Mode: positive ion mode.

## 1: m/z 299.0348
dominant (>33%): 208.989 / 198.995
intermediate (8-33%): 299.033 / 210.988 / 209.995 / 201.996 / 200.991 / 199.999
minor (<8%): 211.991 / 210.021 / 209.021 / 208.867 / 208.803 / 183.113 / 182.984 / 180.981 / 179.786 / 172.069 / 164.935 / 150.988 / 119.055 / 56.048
Not annotated. Eluted at 0.5 min.

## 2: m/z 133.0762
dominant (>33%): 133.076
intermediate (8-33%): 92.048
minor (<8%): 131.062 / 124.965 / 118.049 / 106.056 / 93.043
Ion formula C8H9N2+; adduct and structure open. Eluted at 0.6 min.

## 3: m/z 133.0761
dominant (>33%): 133.076 [C8H9N2+ (precursor)]
intermediate (8-33%): 118.051 / 92.048 [C6H6N+ (C2H3N lost)]
minor (<8%): 131.061 / 117.041 / 110.921 / 104.142 / 104.068 / 94.064 [C6H8N+ (C2HN lost)] / 93.064 / 65.025 / 62.919 / 53.971 / 53.923 / 45.016
Best ion formula, uncertain: C8H9N2+. Eluted at 0.7 min.

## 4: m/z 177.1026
dominant (>33%): 159.092 [C10H11N2+ (H2O lost)]
intermediate (8-33%): 177.104 [C10H13N2O+ (precursor)] / 160.096 / 132.068 / 131.060 [C8H7N2+ (C2H6O lost)]
minor (<8%): 161.102 / 158.083 / 157.074 / 145.137 / 145.077 / 144.067 / 144.039 / 143.063 / 133.072 / 119.060 [C7H7N2+ (C3H6O lost)] / 117.853 / 113.966 / 109.073 / 105.055 / 104.046 / 92.048 / 65.014
Ion C10H13N2O+, likely [M+H]+ of C10H12N2O; structure open. This scan alone may not settle the call. Eluted at 0.8 min.
Chance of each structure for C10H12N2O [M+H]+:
- 28% 3-(1H-benzimidazol-2-yl)propan-1-ol, OCCCc1nc2ccccc2[nH]1
- 72% not listed

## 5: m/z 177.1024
dominant (>33%): 159.093 [C10H11N2+ (H2O lost)] / 131.061 [C8H7N2+ (C2H6O lost)]
intermediate (8-33%): 177.104 [C10H13N2O+ (precursor)] / 160.095 / 132.068
minor (<8%): 158.082 / 157.077 / 146.079 / 145.074 [C9H9N2+ (CH4O lost)] / 144.064 / 143.056 / 133.070 / 131.100 / 130.980 / 130.066 / 119.992 / 119.061 [C7H7N2+ (C3H6O lost)] / 118.052 / 106.021 / 104.053 / 92.046 / 58.987
Ion C10H13N2O+, likely [M+H]+ of C10H12N2O; structure open. This scan alone may not settle the call. Eluted at 0.8 min.
Chance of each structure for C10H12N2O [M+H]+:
- 32% 3-(1H-benzimidazol-2-yl)propan-1-ol, OCCCc1nc2ccccc2[nH]1
- 68% not listed

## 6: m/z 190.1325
dominant (>33%): 131.060 [C8H7N2+ (C3H9N lost)]
intermediate (8-33%): 190.129 / 161.109 [C10H13N2+ (CH3N lost)] / 104.049 [C7H6N+ (C4H10N2 lost)]
minor (<8%): 188.146 / 175.082 / 173.111 / 170.105 / 166.984 / 162.112 / 150.968 / 145.084 / 142.951 / 133.105 / 133.084 / 133.066 / 132.841 / 132.061 / 107.020 / 94.973 / 91.053 [C7H7+ (C4H9N3 lost)] / 79.990
Ion C11H16N3+, likely [M+H]+ of C11H15N3; structure open. Eluted at 0.9 min.

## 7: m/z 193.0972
dominant (>33%): 131.060 [C8H7N2+ (C2H6O2 lost)]
intermediate (8-33%): 132.965 / 132.063 / 104.048
minor (<8%): 162.110 / 148.081 / 145.072 / 133.126 / 133.103 / 133.065 / 131.949 / 129.048 / 122.074 / 114.944 / 106.101 / 105.941 / 100.968 / 88.961 / 70.008
Best ion formula, uncertain: C10H13N2O2+. This scan alone may not settle the call. Eluted at 0.9 min.

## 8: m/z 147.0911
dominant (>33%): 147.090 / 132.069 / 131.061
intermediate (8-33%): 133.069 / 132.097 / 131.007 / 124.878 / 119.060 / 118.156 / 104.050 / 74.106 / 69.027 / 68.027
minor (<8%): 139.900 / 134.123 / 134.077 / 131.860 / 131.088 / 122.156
Neutral losses: C2H4 to 119.060. Formula candidates: C9H11N2+ (score 0.44, explains 37%). Eluted at 1.0 min.

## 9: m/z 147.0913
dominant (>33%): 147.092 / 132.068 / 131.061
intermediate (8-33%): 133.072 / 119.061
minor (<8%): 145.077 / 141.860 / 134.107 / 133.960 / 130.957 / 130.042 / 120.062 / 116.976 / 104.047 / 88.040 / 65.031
Neutral losses: C2H4 to 119.061. Formula candidates: C9H11N2+ (score 0.91, explains 48%). The first would be C9H10N2 as [M+H]+. Assuming C9H11N2+: assigned ions: 131.061 C8H7N2+, 119.061 C7H7N2+. Eluted at 1.0 min.

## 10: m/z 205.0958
dominant (>33%): 187.087 [C11H11N2O+ (H2O lost)] / 159.091 [C10H11N2+ (CH2O2 lost)] / 132.068 / 131.060 [C8H7N2+ (C3H6O2 lost)]
intermediate (8-33%): 205.099 [C11H13N2O2+ (precursor)] / 188.091 / 187.120 / 161.101 / 160.097 / 145.003 / 143.082 / 136.109 / 133.082 / 133.059 / 104.046 / 92.046
minor (<8%): 190.044 / 164.978 / 145.068 / 138.952
Ion C11H13N2O2+, likely [M+H]+ of C11H12N2O2; structure open. This scan alone may not settle the call. Eluted at 1.1 min.
Chance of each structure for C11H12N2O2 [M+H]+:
- 18% 4-(1H-benzimidazol-2-yl)butanoic acid, O=C(O)CCCc1nc2ccccc2[nH]1
- 3% 4-(1H-pyrrolo[3,2-c]pyridin-4-yl)butanoic acid, O=C(O)CCCc1nccc2[nH]ccc12
- 79% not listed

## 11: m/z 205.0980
dominant (>33%): 187.089 [C11H11N2O+ (H2O lost)] / 159.092 [C10H11N2+ (CH2O2 lost)]
intermediate (8-33%): 189.113 / 189.091 / 188.083 / 160.096 / 145.007 / 144.075 / 143.072 / 133.075 [C8H9N2+ (C3H4O2 lost)] / 132.069 / 131.060 [C8H7N2+ (C3H6O2 lost)] / 119.065 / 117.062 / 109.978 / 101.102
minor (<8%): 205.101 / 158.086
Best ion formula, uncertain: C11H13N2O2+. This scan alone may not settle the call. Eluted at 1.2 min.
Chance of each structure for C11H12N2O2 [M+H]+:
- 18% 4-(1H-benzimidazol-2-yl)butanoic acid, O=C(O)CCCc1nc2ccccc2[nH]1
- 3% 4-(1H-pyrrolo[3,2-c]pyridin-4-yl)butanoic acid, O=C(O)CCCc1nccc2[nH]ccc12
- 79% not listed

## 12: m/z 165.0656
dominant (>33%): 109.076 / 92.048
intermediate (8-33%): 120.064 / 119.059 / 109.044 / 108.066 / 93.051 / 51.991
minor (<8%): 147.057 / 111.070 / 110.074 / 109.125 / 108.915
Formula candidates: C8H9N2O2+ (score 0.93, explains 47%). The first would be C8H8N2O2 as [M+H]+. Assuming C8H9N2O2+: main product ions: 119.059 C7H7N2+, 109.076 C6H9N2+, 92.048 C6H6N+. Eluted at 1.4 min.

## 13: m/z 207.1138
dominant (>33%): 131.060 [C8H7N2+ (C3H8O2 lost)]
intermediate (8-33%): 205.103 / 190.123 / 187.133 / 150.075 / 146.080 / 145.076 [C9H9N2+ (C2H6O2 lost)] / 143.065 / 132.063 / 131.115 / 121.991 / 121.938
minor (<8%): 175.076 / 173.960 / 173.068 / 159.096 / 133.082 / 130.975 / 106.967 / 104.049 [C7H6N+ (C4H9NO2 lost)]
Ion C11H15N2O2+, likely [M+H]+ of C11H14N2O2; structure open. This scan alone may not settle the call. Eluted at 1.6 min.

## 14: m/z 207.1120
dominant (>33%): 131.062 [C8H7N2+ (C3H8O2 lost)]
intermediate (8-33%): 207.111 [C11H15N2O2+ (precursor)] / 205.135 / 158.074 / 146.077 / 132.062 / 131.003 / 104.048 [C7H6N+ (C4H9NO2 lost)]
minor (<8%): 190.140 / 171.113 / 145.089 / 145.072 / 106.866 / 105.057 / 104.066
Best ion formula, uncertain: C11H15N2O2+. Eluted at 1.6 min.

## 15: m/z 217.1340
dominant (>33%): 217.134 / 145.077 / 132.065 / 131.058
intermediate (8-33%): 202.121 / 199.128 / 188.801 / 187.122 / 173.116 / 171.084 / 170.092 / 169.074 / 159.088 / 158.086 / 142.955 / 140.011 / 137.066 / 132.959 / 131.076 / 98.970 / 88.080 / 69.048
Best ion formula, uncertain: C13H17N2O+. This scan alone may not settle the call. Much of the strong signal is not assigned to this ion. Eluted at 2.0 min.

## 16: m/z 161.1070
dominant (>33%): 161.106 [C10H13N2+ (precursor)] / 132.068
intermediate (8-33%): 145.077 [C9H9N2+ (CH4 lost)] / 133.073 / 131.060 [C8H7N2+ (C2H6 lost)] / 118.950 / 93.916
minor (<8%): 147.052 / 146.092 / 134.933 / 133.872 / 133.103 / 125.896 / 119.059 [C7H7N2+ (C3H6 lost)] / 107.894 / 76.977
Likely 2-propyl-1H-benzimidazole, CCCc1nc2ccccc2[nH]1 (C10H12N2, [M+H]+). This scan alone may not settle the call. Eluted at 2.0 min.
Chance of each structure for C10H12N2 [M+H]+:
- 77% 2-propyl-1H-benzimidazole, CCCc1nc2ccccc2[nH]1
- 23% not listed

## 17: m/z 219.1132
dominant (>33%): 201.104 [C12H13N2O+ (H2O lost)] / 173.108 [C11H13N2+ (CH2O2 lost)] / 132.069
intermediate (8-33%): 174.111 / 145.075 [C9H9N2+ (C3H6O2 lost)] / 131.060 [C8H7N2+ (C4H8O2 lost)]
minor (<8%): 219.113 [C12H15N2O2+ (precursor)] / 202.105 / 165.113 / 164.131 / 159.096 / 158.086 / 157.076 / 146.082 / 133.074 / 128.958 / 119.059 / 102.968 / 100.884 / 98.973 / 80.023 / 50.916
[M+H]+ of C12H14N2O2; best candidate, uncertain: 5-(1H-benzimidazol-2-yl)pentanoic acid, O=C(O)CCCCc1nc2ccccc2[nH]1. Class: Benzimidazoles. Eluted at 2.1 min.
Chance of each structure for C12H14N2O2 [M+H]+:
- 54% 5-(1H-benzimidazol-2-yl)pentanoic acid, O=C(O)CCCCc1nc2ccccc2[nH]1
- 3% 5-pyrazolo[1,5-a]pyridin-2-ylpentanoic acid, O=C(O)CCCCc1cc2ccccn2n1
- 43% not listed

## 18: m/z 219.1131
dominant (>33%): 201.104 [C12H13N2O+ (H2O lost)] / 173.109 [C11H13N2+ (CH2O2 lost)] / 132.068
intermediate (8-33%): 202.111 / 159.092 [C10H11N2+ (C2H4O2 lost)] / 158.083 / 145.076 [C9H9N2+ (C3H6O2 lost)] / 131.060 [C8H7N2+ (C4H8O2 lost)]
minor (<8%): 219.111 [C12H15N2O2+ (precursor)] / 183.095 / 174.116 / 167.102 / 157.075 / 156.060 / 150.194 / 135.057 [C7H7N2O+ (C5H8O lost)] / 133.070 / 129.842 / 117.068 / 116.839 / 104.051 / 98.973
[M+H]+ of C12H14N2O2; best candidate, uncertain: 5-(1H-benzimidazol-2-yl)pentanoic acid, O=C(O)CCCCc1nc2ccccc2[nH]1. Class: Benzimidazoles. Eluted at 2.1 min.
Chance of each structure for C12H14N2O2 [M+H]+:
- 53% 5-(1H-benzimidazol-2-yl)pentanoic acid, O=C(O)CCCCc1nc2ccccc2[nH]1
- 3% 5-pyrazolo[1,5-a]pyridin-2-ylpentanoic acid, O=C(O)CCCCc1cc2ccccn2n1
- 44% not listed

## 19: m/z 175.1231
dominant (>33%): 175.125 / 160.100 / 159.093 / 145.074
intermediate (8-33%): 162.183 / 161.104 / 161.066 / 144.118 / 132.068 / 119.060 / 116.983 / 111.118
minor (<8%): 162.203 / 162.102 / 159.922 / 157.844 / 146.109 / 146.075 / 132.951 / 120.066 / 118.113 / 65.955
Formula candidates: C11H15N2+ (score 0.64, explains 54%). The first would be C11H14N2 as [M+H]+. Assuming C11H15N2+: peaks explained: 159.093 C10H11N2+, 145.074 C9H9N2+, 119.060 C7H7N2+. Eluted at 2.4 min.

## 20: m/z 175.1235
dominant (>33%): 175.124 [C11H15N2+ (precursor)] / 160.101 / 159.092 [C10H11N2+ (CH4 lost)] / 145.077 [C9H9N2+ (C2H6 lost)] / 119.061 [C7H7N2+ (C4H8 lost)]
intermediate (8-33%): 120.063
minor (<8%): 161.104 / 159.048 / 154.902 / 146.094 / 146.075 / 144.900 / 141.888 / 126.164 / 118.057 / 115.998 / 100.926 / 98.974 / 92.045 / 85.991 / 68.049 / 50.029
Ion C11H15N2+, likely [M+H]+ of C11H14N2; structure open. Eluted at 2.4 min.
Chance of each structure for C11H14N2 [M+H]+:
- 20% 2-tert-butyl-1H-benzimidazole, CC(C)(C)c1nc2ccccc2[nH]1
- 80% not listed

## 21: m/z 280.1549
dominant (>33%): 251.131 [C15H15N4+ (CH3N lost)]
intermediate (8-33%): 280.156 [C16H18N5+ (precursor)] / 263.126 [C16H15N4+ (NH3 lost)] / 252.133 / 248.103 / 237.110 / 236.106 / 235.100 [C14H11N4+ (C2H7N lost)] / 234.103 [C15H12N3+ (CH6N2 lost)] / 221.086
minor (<8%): 252.155 / 249.113 [C15H13N4+ (CH5N lost)] / 247.100 / 231.118 / 210.107 / 209.087 / 206.085 / 190.895 / 177.009 / 160.068 / 143.103 / 108.078
Best ion formula, uncertain: C16H18N5+. Eluted at 2.6 min.

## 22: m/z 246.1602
dominant (>33%): 229.134 [C14H17N2O+ (NH3 lost)] / 201.140 [C13H17N2+ (CH3NO lost)] / 132.068
intermediate (8-33%): 246.163 [C14H20N3O+ (precursor)] / 230.138 / 202.143 / 145.076 [C9H9N2+ (C5H11NO lost)] / 133.073 / 131.060 [C8H7N2+ (C6H13NO lost)]
minor (<8%): 228.150 / 213.992 / 187.124 / 173.105 / 172.101 / 171.094 / 159.096 / 158.088 / 149.843 / 146.082 / 131.087 / 123.949 / 119.063
Best ion formula, uncertain: C14H20N3O+. Eluted at 2.7 min.

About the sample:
Acquired on: impact
Material: sea surface water
Method: injection 20 uL
Extract: carbon solid-phase filter
Dataset: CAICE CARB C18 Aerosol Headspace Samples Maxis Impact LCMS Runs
